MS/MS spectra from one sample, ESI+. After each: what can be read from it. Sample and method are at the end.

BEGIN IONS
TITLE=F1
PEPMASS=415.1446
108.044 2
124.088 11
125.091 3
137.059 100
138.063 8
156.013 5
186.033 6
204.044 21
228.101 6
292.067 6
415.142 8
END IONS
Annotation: Tentative formulas, best first: C20H23N4O4S+ (score 0.44, explains 92%). It comes off at 4.8 min.

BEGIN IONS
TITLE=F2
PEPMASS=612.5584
97.100 6
109.103 4
111.084 2
111.115 4
121.102 4
128.107 3
135.117 5 C10H15+
139.113 3
149.132 8 C11H17+
151.145 2
156.141 3
163.147 3
226.209 2
247.243 13 C18H31+
248.249 3
265.255 14 C18H33O+
266.258 3
282.280 100 C18H36NO+
283.284 23
313.274 4 C19H37O3+
334.272 19
335.275 5
END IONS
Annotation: Best ion formula, uncertain: C37H74NO5+. It comes off at 8.5 min.

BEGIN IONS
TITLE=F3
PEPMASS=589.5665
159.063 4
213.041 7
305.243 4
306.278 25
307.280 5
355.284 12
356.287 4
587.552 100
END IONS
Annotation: Composition C36H74N2NaO2+; not identified further. This scan alone may not settle the call. It comes off at 9.0 min.

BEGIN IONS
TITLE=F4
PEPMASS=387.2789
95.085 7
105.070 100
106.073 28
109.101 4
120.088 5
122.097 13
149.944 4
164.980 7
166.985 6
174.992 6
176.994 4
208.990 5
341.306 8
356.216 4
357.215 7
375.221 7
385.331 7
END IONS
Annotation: Fragments with one fitting formula: 122.097 C8H12N+, 105.070 C8H9+. It comes off at 9.1 min.

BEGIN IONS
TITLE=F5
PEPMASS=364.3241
81.035 100 C5H5O+
95.089 12
97.100 8
102.091 5 C5H12NO+
109.100 6 C8H13+
151.147 6
267.269 22 C18H35O+
END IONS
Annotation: Best ion formula, uncertain: C23H42NO2+. It comes off at 9.6 min.

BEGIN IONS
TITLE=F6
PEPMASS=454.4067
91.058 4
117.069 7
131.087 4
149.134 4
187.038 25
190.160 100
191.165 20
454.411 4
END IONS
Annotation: Tentative formulas, best first: C31H52NO+ (score 0.09, explains 35%). It comes off at 10.3 min.

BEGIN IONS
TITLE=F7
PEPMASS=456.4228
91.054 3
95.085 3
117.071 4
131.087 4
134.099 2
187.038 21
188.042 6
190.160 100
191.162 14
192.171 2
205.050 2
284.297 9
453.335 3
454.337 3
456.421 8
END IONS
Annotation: Tentative formulas, best first: C31H54NO+ (score 0.83, explains 52%). If right, neutral C31H53NO, [M+H]+. If C31H54NO+: fragment formulas: 284.297 C18H38NO+, 190.160 C13H20N+. It comes off at 10.8 min.

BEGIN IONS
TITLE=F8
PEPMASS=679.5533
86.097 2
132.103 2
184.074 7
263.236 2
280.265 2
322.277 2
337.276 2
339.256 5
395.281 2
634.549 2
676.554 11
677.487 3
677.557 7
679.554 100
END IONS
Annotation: Fragments with one fitting formula: 132.103 C6H14NO2+, 86.097 C5H12N+. It comes off at 11.1 min.

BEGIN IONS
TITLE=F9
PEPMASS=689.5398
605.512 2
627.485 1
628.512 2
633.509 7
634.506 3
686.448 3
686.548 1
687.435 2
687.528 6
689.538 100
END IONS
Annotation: Likely inorganic or metal-containing ion. It comes off at 11.5 min.

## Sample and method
Source given for the study: food metagenome
Mass spectrometer: maXis
Preparation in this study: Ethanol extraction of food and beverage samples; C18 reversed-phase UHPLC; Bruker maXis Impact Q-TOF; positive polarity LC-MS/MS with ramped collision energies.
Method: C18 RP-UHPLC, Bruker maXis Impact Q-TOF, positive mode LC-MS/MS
Material: food and beverage
Extract: ethanol
Data set: Global Foodomics dataset 3500
Tags: food
